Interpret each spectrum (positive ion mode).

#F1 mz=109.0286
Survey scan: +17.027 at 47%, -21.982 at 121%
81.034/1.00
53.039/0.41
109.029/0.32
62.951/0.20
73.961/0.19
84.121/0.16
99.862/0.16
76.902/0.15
Likely formula C6H4O2 ([M+H]+, ion C6H5O2+). (p = 0.74). Retention time: 11.0 min. Energy setting: 35.
Fragment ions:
109.029 = C6H5O2+ (precursor)
81.034 = C5H5O+ (loss of CO)
53.039 = C4H5+ (loss of C2O2)
Ranked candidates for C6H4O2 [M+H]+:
1,4-benzoquinone, O=C1C=CC(=O)C=C1 0.44
none of these 0.56

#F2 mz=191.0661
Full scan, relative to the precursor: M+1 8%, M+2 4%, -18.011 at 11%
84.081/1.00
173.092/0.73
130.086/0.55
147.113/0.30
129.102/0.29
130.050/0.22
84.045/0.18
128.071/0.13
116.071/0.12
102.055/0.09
Likely formula C6H10N2O5 ([M+H]+, ion C6H11N2O5+). Some main peaks are unassigned, so the spectrum may be mixed. Retention time: 11.1 min. Energy setting: 35.

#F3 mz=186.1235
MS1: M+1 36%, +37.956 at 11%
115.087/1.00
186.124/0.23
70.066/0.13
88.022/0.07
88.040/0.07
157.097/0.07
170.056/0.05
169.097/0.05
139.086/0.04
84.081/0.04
By mass alone: 157.097 C7H13N2O2+, 115.087 C5H11N2O+, 88.040 C3H6NO2+, 70.066 C4H8N+. Retention time: 11.3 min. Energy setting: 35.

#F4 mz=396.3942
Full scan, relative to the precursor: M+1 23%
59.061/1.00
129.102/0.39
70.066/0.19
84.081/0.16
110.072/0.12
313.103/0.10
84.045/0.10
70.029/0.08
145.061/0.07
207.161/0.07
Best ion formula, uncertain: C24H50N3O+. This ion alone may not settle the call. (p = 0.89). Retention time: 11.3 min. Energy setting: 35.
Fragment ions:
129.102 = C6H13N2O+
110.072 = C5H8N3+
84.081 = C5H10N+
84.045 = C4H6NO+
70.066 = C4H8N+
70.029 = C3H4NO+
59.061 = C2H7N2+

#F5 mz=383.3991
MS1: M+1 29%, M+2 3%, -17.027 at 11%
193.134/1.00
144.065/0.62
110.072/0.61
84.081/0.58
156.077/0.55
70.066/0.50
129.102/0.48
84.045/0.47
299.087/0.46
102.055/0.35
Best ion formula, uncertain: C24H51N2O+. This ion alone may not settle the call. Retention time: 11.2 min. Energy setting: 35.

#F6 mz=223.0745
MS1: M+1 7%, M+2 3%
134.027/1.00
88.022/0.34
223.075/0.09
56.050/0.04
[M+H]+ of C7H14N2O4S, probably Cystathionine, NC(CCSCC(N)C(=O)O)C(=O)O. Class: Carboxylic acids and derivatives. (p = 0.89). Retention time: 11.1 min. Energy setting: 35.
Fragment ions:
223.075 = C7H15N2O4S+ (precursor)
134.027 = C4H8NO2S+ (loss of C3H7NO2)
88.022 = C3H6NS+
Ranked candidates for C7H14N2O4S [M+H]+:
Cystathionine, NC(CCSCC(N)C(=O)O)C(=O)O 0.89
none of these 0.11

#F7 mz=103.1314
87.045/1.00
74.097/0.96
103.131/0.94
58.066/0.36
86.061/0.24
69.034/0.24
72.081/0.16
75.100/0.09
Unknown. Retention time: 10.9 min. Energy setting: 35.

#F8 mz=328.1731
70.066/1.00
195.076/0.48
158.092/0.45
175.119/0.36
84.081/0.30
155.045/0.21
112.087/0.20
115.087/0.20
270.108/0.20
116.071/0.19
[2M+NH4]+ of C6H9N3O2; best candidate, uncertain: histidine, NC(Cc1c[nH]cn1)C(=O)O. This ion alone may not settle the call. (p = 0.59). Retention time: 11.2 min. Energy setting: 35.
Fragment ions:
270.108 = C9H14N6O4+•
195.076 = C9H11N2O3+
175.119 = C6H15N4O2+
158.092 = C6H12N3O2+
155.045 = C6H7N2O3+
116.071 = C5H10NO2+
115.087 = C5H11N2O+
112.087 = C5H10N3+
84.081 = C5H10N+
70.066 = C4H8N+

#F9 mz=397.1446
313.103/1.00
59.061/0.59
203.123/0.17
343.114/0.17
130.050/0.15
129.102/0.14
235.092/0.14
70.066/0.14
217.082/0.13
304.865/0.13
By mass alone: 130.050 C5H8NO3+, 129.102 C6H13N2O+, 70.066 C4H8N+, 59.061 C2H7N2+. The spectrum may be mixed. Retention time: 10.9 min. Energy setting: 35.

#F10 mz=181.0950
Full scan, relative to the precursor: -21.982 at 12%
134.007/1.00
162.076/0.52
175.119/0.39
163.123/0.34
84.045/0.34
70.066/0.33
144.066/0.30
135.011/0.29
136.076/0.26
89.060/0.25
By mass alone: 89.060 C4H9O2+, 84.045 C4H6NO+, 70.066 C4H8N+. Commonly read as 89.060 (polyethylene glycol unit), 84.045 (glutamate or glutamine fragment), 70.066 (proline immonium), though other structures fit. Retention time: 11.0 min. Energy setting: 35.

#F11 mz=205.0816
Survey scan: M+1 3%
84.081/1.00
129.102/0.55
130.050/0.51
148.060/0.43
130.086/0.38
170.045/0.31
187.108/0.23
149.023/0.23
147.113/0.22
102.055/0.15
[M+H]+ of C7H12N2O5; a weak lead is glycyl-glutamate, NCC(=O)NC(CCC(=O)O)C(=O)O or something close to it. Class: Carboxylic acids and derivatives. (p = 0.66). Retention time: 11.0 min. Energy setting: 35.
Fragment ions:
170.045 = C7H8NO4+ (loss of H2O + NH3)
148.060 = C5H10NO4+ (loss of C2H3NO)
130.086 = C6H12NO2+ (loss of CHNO3)
130.050 = C5H8NO3+ (loss of C2H5NO2)
102.055 = C4H8NO2+
84.081 = C5H10N+
Ranked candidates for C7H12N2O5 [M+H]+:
glycyl-glutamate, NCC(=O)NC(CCC(=O)O)C(=O)O 0.66
none of these 0.34

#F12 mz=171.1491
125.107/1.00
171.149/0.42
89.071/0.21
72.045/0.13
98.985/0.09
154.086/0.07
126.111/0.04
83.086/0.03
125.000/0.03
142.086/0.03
Likely formula C9H18N2O ([M+H]+, ion C9H19N2O+). (p = 0.80) The spectrum may be mixed. Retention time: 11.2 min. Energy setting: 35.
Fragment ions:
171.149 = C9H19N2O+ (precursor)
125.107 = C7H13N2+ (loss of C2H6O)
89.071 = C3H9N2O+ (loss of C6H10)
72.045 = C3H6NO+ (loss of C6H13N)

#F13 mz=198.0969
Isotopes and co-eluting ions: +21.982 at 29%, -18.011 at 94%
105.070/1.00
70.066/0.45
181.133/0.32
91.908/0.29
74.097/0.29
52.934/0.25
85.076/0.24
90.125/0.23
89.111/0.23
Best ion formula, uncertain: C6H16NO6+. This ion alone may not settle the call. Some main peaks are unassigned, so the spectrum may be mixed. Retention time: 11.1 min. Energy setting: 35.

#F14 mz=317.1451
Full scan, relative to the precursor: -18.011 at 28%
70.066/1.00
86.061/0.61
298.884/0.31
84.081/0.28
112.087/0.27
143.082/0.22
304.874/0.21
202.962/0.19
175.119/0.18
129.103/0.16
By mass alone: 143.082 C6H11N2O2+, 129.103 C6H13N2O+, 112.087 C5H10N3+, 86.061 C4H8NO+, 84.081 C5H10N+, 70.066 C4H8N+. Commonly read as 84.081 (lysine or pipecolate immonium), 70.066 (proline immonium), though other structures fit. Retention time: 11.0 min. Energy setting: 35.

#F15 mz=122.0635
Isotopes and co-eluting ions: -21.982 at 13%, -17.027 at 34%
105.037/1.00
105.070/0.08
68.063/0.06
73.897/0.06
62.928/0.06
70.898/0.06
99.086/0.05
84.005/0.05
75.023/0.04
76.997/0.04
Best ion formula, uncertain: C4H12NOS+. (p = 0.70). Retention time: 11.1 min. Energy setting: 35.
Fragment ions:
105.037 = C4H9OS+ (loss of NH3)

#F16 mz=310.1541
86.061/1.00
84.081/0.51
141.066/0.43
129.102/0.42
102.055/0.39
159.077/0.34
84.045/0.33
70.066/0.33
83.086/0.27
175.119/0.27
Formula candidates: C18H20N3O2+ 0.09. By mass alone: 159.077 C6H11N2O3+, 141.066 C6H9N2O2+, 129.102 C6H13N2O+, 102.055 C4H8NO2+, 86.061 C4H8NO+, 84.081 C5H10N+, 84.045 C4H6NO+, 83.086 C6H11+, 70.066 C4H8N+. Commonly read as 84.081 (lysine or pipecolate immonium), 84.045 (glutamate or glutamine fragment), 70.066 (proline immonium), though other structures fit. The spectrum may be mixed. Retention time: 11.0 min. Energy setting: 35.

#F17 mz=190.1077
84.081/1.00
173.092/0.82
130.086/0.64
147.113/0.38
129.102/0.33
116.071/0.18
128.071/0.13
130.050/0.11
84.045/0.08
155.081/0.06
Best ion formula, uncertain: C8H16NO4+. (p = 0.76) The spectrum may be mixed. Retention time: 11.1 min. Energy setting: 35.
Fragment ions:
130.086 = C6H12NO2+ (loss of C2H4O2)
130.050 = C5H8NO3+ (loss of C3H8O)
128.071 = C6H10NO2+ (loss of C2H6O2)
116.071 = C5H10NO2+ (loss of C3H6O2)
84.081 = C5H10N+
84.045 = C4H6NO+

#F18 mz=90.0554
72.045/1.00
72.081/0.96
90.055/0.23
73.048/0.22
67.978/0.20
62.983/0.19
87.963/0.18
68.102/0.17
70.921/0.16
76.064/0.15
Ion formula C3H8NO2+; adduct and structure open. Retention time: 11.3 min. Energy setting: 35.

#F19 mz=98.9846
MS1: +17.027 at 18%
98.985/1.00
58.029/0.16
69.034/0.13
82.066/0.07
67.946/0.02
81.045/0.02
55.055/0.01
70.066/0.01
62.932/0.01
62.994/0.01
Best ion formula, uncertain: H4O4P+. May be an in-source fragment. Retention time: 10.9 min. Energy setting: 35.

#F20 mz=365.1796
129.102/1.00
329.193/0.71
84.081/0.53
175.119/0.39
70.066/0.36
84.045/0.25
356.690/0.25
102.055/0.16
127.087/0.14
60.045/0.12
By mass alone: 129.102 C6H13N2O+, 127.087 C6H11N2O+, 102.055 C4H8NO2+, 84.081 C5H10N+, 84.045 C4H6NO+, 70.066 C4H8N+, 60.045 C2H6NO+. Commonly read as 84.081 (lysine or pipecolate immonium), 84.045 (glutamate or glutamine fragment), 70.066 (proline immonium), though other structures fit. The spectrum may be mixed. Retention time: 11.3 min. Energy setting: 35.

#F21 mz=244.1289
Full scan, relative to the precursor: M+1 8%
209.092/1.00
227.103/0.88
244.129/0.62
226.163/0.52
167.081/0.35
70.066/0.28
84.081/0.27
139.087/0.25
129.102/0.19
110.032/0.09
Best ion formula, uncertain: C10H18N3O4+. (p = 0.81). Retention time: 11.1 min. Energy setting: 35.
Fragment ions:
244.129 = C10H18N3O4+ (precursor)
227.103 = C10H15N2O4+ (loss of NH3)
209.092 = C10H13N2O3+ (loss of H2O + NH3)
167.081 = C8H11N2O2+ (loss of C2H7NO2)
139.087 = C7H11N2O+
129.102 = C6H13N2O+
84.081 = C5H10N+
70.066 = C4H8N+

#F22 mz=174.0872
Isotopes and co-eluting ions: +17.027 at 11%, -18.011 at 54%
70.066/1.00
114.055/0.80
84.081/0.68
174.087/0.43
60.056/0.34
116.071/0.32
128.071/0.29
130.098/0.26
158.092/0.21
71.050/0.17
Likely formula C6H11N3O3 ([M+H]+, ion C6H12N3O3+). (p = 0.78). Retention time: 11.3 min. Energy setting: 35.
Fragment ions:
174.087 = C6H12N3O3+ (precursor)
130.098 = C5H12N3O+ (loss of CO2)
116.071 = C5H10NO2+ (loss of CH2N2O)
114.055 = C5H8NO2+ (loss of CH4N2O)
84.081 = C5H10N+ (loss of CH2N2O3)
71.050 = C4H7O+
70.066 = C4H8N+
Ranked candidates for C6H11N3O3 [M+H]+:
2-oxoarginine, N=C(N)NCCCC(=O)C(=O)O 0.39
5-(hydrazinylmethylideneamino)-2-oxopentanoic acid, NN=CNCCCC(=O)C(=O)O 0.04
none of these 0.57

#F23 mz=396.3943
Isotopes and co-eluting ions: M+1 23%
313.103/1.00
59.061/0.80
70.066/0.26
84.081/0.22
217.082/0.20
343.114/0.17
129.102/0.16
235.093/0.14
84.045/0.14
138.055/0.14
Best ion formula, uncertain: C24H50N3O+. This ion alone may not settle the call. Some main peaks are unassigned, so the spectrum may be mixed. Retention time: 10.9 min. Energy setting: 35.

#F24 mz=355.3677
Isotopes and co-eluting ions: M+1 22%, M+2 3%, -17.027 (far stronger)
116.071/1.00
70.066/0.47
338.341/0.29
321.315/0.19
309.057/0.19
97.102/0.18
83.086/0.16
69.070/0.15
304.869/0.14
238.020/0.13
Ion formula C22H47N2O+; adduct and structure open. Some main peaks are unassigned, so the spectrum may be mixed. Retention time: 11.1 min. Energy setting: 35.

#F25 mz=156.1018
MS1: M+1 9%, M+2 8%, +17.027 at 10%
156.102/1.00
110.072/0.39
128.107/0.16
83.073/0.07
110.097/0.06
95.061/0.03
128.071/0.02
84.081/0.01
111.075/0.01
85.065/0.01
Best ion formula, uncertain: C8H14NO2+. Retention time: 11.0 min. Energy setting: 35.

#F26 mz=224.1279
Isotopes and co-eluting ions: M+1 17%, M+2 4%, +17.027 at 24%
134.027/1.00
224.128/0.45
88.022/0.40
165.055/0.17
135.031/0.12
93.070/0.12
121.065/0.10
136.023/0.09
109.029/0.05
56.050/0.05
Best ion formula, uncertain: C12H18NO3+. Some main peaks are unassigned, so the spectrum may be mixed. Retention time: 11.0 min. Energy setting: 35.

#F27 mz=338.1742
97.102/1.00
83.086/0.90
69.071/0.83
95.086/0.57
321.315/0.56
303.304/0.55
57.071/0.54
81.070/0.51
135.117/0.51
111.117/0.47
Formula candidates: C21H24NO3+ 0.69. Assuming C21H24NO3+: fragment formulas: 135.117 C10H15+, 111.117 C8H15+, 97.102 C7H13+, 95.086 C7H11+, 83.086 C6H11+, 81.070 C6H9+, 69.071 C5H9+, 57.071 C4H9+. The spectrum may be mixed. Retention time: 11.1 min. Energy setting: 35.

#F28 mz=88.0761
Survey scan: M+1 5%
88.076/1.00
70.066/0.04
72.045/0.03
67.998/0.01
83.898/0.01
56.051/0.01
Precursor loses H2O to 70.066, CH4O to 56.051. By mass alone: 72.045 C3H6NO+, 70.066 C4H8N+. Commonly read as 70.066 (proline immonium), though other structures fit. Retention time: 11.3 min. Energy setting: 35.

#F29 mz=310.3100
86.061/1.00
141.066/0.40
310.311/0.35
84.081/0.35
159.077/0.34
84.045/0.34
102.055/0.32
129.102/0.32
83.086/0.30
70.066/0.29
A weak lead: FA 20:1 amide, C20H39NO, [M+H]+. (p = 0.53) The spectrum may be mixed. Retention time: 11.1 min. Energy setting: 35.
Fragment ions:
310.311 = C20H40NO+ (precursor)
86.061 = C4H8NO+
84.081 = C5H10N+
84.045 = C4H6NO+
83.086 = C6H11+
70.066 = C4H8N+

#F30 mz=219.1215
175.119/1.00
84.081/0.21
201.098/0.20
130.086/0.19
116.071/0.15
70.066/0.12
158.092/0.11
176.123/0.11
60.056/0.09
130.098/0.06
By mass alone: 158.092 C6H12N3O2+, 130.098 C5H12N3O+, 84.081 C5H10N+, 70.066 C4H8N+. Commonly read as 84.081 (lysine or pipecolate immonium), though other structures fit. The spectrum may be mixed. Retention time: 11.1 min. Energy setting: 35.

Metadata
Source: Bacteroides fragilis
Acquired on: Thermo Q-Exactive HF
Preparation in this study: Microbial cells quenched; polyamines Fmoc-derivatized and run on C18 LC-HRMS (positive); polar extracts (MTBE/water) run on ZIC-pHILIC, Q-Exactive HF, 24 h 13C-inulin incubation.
Time: 24 h
Strain: ATCC 25285
Method: HILIC-HRMS
Treatment: 13C-labelled inulin tracer
Material: microbial cells
Data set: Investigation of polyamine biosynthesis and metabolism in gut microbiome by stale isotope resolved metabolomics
